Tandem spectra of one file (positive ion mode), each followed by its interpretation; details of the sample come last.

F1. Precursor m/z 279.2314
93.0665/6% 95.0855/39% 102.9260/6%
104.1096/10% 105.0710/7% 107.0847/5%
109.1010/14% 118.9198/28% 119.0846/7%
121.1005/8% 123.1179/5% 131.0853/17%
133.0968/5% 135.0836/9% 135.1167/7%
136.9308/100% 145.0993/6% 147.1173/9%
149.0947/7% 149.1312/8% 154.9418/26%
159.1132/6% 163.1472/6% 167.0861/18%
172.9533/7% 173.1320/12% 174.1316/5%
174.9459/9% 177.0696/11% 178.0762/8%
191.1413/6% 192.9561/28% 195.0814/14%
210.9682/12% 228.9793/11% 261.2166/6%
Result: Ion formula C18H31O2+; adduct and structure open. Some main peaks are unassigned, so the spectrum may be mixed. RT 531 s.

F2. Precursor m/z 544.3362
104.1068/33%(C5H14NO+) 124.9982/3% 146.9823/28%
162.0196/2% 176.9899/3% 184.0723/22%
234.9982/2% 265.2512/3% 339.2878/22%
340.2959/7% 341.2970/2% 361.2835/4%
441.2359/5%(C21H39NaO6P+ (loss of C5H13NO)) 483.2465/4% 485.2627/100%(C23H43NaO7P+ (loss of C3H9N))
486.2657/41% 487.2678/9% 504.3446/5%
544.3338/22%(C26H52NNaO7P+ (precursor))
Result: Likely formula C26H52NO7P ([M+Na]+, ion C26H52NNaO7P+). (p = 0.96). RT 534 s.

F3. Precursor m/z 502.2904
82.9557/5% 93.0617/6% 104.1069/6%(C5H14NO+)
107.0838/9% 109.1011/6%(C8H13+) 119.0875/6%
145.9956/6%(C2H6NNaO3P+) 157.1024/6% 184.0721/7%
192.9503/6% 195.0011/21%(C3H9NaO6P+) 229.9443/6%
258.1124/7% 300.0653/6% 324.2529/6%(C19H34NO3+ (loss of C4H12NaO4P))
334.2380/6% 335.1662/6% 335.1902/6%
339.2887/39% 340.2912/8% 355.1603/6%(C16H29NaO5P+ (loss of C7H17NO2))
361.2620/10% 362.1860/6% 362.2664/6%
379.2824/6%(C21H40NaO4+ (loss of C2H6NO3P)) 441.2362/24%(C21H39NaO6P+ (loss of C2H7NO)) 442.2376/17%
443.2449/15% 444.2368/12% 457.2090/8%
459.2444/100%(C21H41NaO7P+ (loss of C2H5N)) 460.2500/34% 461.2448/7%
475.2069/15% 493.2548/7% 502.2838/26%(C23H46NNaO7P+ (precursor))
Result: A weak lead: LPE 18:1, C23H46NO7P, [M+Na]+. (p = 0.59). RT 535 s.

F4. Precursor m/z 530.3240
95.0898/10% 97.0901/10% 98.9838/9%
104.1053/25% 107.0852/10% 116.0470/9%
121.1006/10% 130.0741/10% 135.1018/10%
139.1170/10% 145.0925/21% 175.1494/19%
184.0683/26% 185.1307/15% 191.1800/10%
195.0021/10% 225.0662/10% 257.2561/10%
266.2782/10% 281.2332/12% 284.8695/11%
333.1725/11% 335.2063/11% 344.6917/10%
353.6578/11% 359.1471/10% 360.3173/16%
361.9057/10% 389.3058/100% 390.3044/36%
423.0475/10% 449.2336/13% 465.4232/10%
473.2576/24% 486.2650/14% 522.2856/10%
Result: Best ion formula, uncertain: C27H49NO7P+. RT 538 s.

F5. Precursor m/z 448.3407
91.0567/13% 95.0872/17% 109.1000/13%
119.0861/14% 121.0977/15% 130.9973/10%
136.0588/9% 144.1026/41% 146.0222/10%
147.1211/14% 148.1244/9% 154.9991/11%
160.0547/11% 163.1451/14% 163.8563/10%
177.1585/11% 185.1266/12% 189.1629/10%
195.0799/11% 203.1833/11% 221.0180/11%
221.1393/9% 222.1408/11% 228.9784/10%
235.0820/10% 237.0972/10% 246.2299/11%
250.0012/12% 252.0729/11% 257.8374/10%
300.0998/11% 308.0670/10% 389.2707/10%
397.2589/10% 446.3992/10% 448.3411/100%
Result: Best ion formula, uncertain: C27H46NO4+. Some main peaks are unassigned, so the spectrum may be mixed. RT 539 s.

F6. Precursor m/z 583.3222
95.0905/7% 97.0999/7%(C7H13+) 98.9833/13%(H4O4P+)
99.0512/8% 104.1096/8% 109.1006/8%(C8H13+)
123.1142/12% 131.0087/8%(CH8O5P+) 155.0105/100%
159.0592/7% 184.0722/8% 203.0486/7%
240.0914/7% 267.2677/13%(C18H35O+) 268.2687/9%
292.9032/8% 317.0596/13% 319.0519/7%
320.2087/7% 341.3060/38%(C21H41O3+) 342.3018/14%
342.9876/7% 345.2091/7% 347.0271/8%
365.1767/8% 389.3171/7%(C22H46O3P+ (loss of C5H6O8)) 389.9424/8%
402.0891/8% 429.3087/8%(C24H46O4P+ (loss of C3H6O7)) 449.1942/11%
459.2368/7%(C19H40O10P+ (loss of C8H12O)) 473.1318/7% 476.8143/7%
497.0634/8% 509.1428/7% 558.0088/9%
Result: Probably LPI 18:0, C27H53O12P, as [M+H-H2O]+. This scan alone may not settle the call. (p = 0.72). RT 550 s.

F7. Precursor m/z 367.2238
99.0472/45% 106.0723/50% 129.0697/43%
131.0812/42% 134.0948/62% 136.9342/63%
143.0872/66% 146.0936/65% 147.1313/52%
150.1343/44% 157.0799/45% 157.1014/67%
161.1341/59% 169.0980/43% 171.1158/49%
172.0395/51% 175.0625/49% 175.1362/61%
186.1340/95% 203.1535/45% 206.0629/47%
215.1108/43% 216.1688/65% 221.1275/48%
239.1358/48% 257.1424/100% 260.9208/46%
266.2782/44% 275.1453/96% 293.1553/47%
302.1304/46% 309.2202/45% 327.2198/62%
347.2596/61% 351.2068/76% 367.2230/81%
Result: Best ion formula, uncertain: C24H31O3+. This scan alone may not settle the call. Some main peaks are unassigned, so the spectrum may be mixed. RT 554 s.

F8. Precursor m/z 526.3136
98.9850/6%(H4O4P+) 155.0097/15%(C3H8O5P+) 173.0206/12%(C3H10O6P+)
184.0729/37% 185.0750/4% 267.2661/4%
308.2917/2% 341.3045/100%(C21H41O3+ (loss of C3H8NO6P)) 342.3068/23%
354.2985/12%(C21H40NO3+ (loss of C3H9O6P)) 355.3017/4% 421.2708/4%
Result: A weak lead: LPS 18:0, C24H48NO9P, [M+H]+. (p = 0.57). RT 554 s.

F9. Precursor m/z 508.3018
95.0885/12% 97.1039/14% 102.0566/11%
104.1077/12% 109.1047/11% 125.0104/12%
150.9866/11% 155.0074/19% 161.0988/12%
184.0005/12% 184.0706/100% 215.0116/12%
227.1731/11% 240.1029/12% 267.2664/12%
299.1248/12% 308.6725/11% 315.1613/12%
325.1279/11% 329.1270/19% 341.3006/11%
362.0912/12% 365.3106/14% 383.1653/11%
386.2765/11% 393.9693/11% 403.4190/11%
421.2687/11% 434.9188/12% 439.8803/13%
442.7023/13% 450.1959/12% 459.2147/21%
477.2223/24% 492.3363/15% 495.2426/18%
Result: Best ion formula, uncertain: C24H47NO8P+. This scan alone may not settle the call. RT 555 s.

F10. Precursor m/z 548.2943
104.1105/6% 109.0989/6% 111.1154/7%(C8H15+)
120.9656/11% 146.9806/57%(C2H5NaO4P+) 155.0088/7%
176.9919/8%(C3H7NaO5P+) 184.0737/21% 185.0724/6%
189.9878/7% 192.9559/11% 195.0015/11%(C3H9NaO6P+)
196.9790/5% 207.9960/17%(C3H8NNaO6P+) 210.9672/7%
214.9892/6% 326.9454/5% 341.3036/100%(C21H41O3+)
342.3065/33% 355.3069/6% 364.2936/5%(C19H43NO3P+ (loss of C5H5NaO6))
403.2017/5% 443.2502/12% 444.2505/7%
459.2140/8% 461.2637/78% 462.2635/16%
463.2697/6% 477.2261/16% 478.2303/13%
479.2279/5% 487.2769/35%(C23H45NaO7P+ (loss of CH3NO2)) 488.2865/10%
495.2367/6% 546.3499/19% 548.2919/19%(C24H48NNaO9P+ (precursor))
Result: A weak lead: LPS 18:0, C24H48NO9P, [M+Na]+. (p = 0.63). RT 555 s.

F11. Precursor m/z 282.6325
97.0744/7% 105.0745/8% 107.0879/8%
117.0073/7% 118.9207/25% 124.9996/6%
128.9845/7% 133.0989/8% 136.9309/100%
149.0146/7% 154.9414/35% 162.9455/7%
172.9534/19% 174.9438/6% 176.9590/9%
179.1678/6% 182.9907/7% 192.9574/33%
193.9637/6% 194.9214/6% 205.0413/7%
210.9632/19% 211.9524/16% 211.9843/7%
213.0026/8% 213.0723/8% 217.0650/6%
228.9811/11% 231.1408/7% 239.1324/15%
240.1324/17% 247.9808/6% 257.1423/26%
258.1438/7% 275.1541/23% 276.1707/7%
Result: Likely inorganic or metal-containing ion. This scan alone may not settle the call. (p = 0.78). RT 556 s.

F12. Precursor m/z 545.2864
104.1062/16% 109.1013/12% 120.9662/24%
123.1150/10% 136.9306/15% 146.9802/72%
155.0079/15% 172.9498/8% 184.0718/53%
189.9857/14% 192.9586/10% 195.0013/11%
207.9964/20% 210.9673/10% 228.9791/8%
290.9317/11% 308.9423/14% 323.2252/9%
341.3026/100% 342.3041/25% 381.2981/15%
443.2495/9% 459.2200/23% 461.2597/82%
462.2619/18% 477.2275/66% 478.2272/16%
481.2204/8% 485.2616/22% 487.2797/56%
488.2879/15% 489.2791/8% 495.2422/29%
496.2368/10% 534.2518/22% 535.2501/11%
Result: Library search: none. Formula: undetermined. Neutral losses: C2H4O2 to 485.2616. Low-mass fragments fit 109.1013 C8H13+, 104.1062 C5H14NO+. Commonly read as 104.1062 (choline), though other structures fit. RT 558 s.

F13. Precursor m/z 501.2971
120.9668/7%(C2H2O4P+) 136.9290/12% 145.9993/3%
154.9414/6% 155.0016/3% 164.0121/4%
172.9540/3% 184.0744/3% 192.9548/8%
195.0020/16%(C3H9NaO6P+) 196.9468/3% 210.9697/5%
216.9875/4% 228.9799/3% 267.2719/4%
270.9265/4% 272.9132/3% 290.9339/15%
308.9443/14% 330.9476/4% 341.3033/58%(C21H41O3+ (loss of C3H6NaO4P))
342.3045/7% 346.9569/7% 359.2555/3%
364.9700/8% 381.2984/9% 421.1944/6%
443.2526/15% 459.2138/17% 460.2154/5%
461.2611/100% 462.2627/10% 477.2302/29%
478.2279/7% 495.2414/10% 497.2365/3%
Result: Best ion formula, uncertain: C24H47NaO7P+. This ion alone may not settle the call. (p = 0.65). RT 563 s.

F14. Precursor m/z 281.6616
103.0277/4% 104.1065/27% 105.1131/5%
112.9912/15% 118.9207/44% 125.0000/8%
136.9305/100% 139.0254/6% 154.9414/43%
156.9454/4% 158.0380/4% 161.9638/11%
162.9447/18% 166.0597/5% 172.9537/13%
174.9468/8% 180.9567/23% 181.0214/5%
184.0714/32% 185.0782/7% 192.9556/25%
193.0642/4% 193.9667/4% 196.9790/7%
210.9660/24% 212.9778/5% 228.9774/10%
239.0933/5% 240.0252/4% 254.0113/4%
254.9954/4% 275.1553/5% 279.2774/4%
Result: Likely inorganic or metal-containing ion. (p = 0.80). RT 566 s.

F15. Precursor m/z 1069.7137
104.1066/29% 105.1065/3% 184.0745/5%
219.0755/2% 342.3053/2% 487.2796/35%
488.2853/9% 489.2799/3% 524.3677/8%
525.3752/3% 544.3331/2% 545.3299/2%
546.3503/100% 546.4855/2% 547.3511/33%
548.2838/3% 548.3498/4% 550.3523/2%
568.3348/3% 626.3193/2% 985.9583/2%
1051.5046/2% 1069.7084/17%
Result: Ion formula C52H108N2NaO14P2+; adduct and structure open. Some main peaks are unassigned, so the spectrum may be mixed. RT 567 s.

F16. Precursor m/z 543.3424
104.1060/22%(C5H14NO+) 146.9803/16% 162.9469/2%
184.0743/6% 334.9525/2% 341.3024/20%(C21H41O3+)
342.3049/3% 443.2512/4% 477.2314/5%
487.2779/100%(C20H44N2O9P+ (loss of C4H8)) 488.2760/11% 506.3533/4%
507.3601/3% 513.8132/2% 524.3713/4%
Result: Probably LPS 18:0, C24H48NO9P, as [M+NH4]+. This ion alone may not settle the call. (p = 0.78). RT 567 s.

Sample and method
Source: Mus musculus
MS platform: maXis
Preparation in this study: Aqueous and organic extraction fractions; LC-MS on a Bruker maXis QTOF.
Extract: aqueous
Project: Mouse dataset
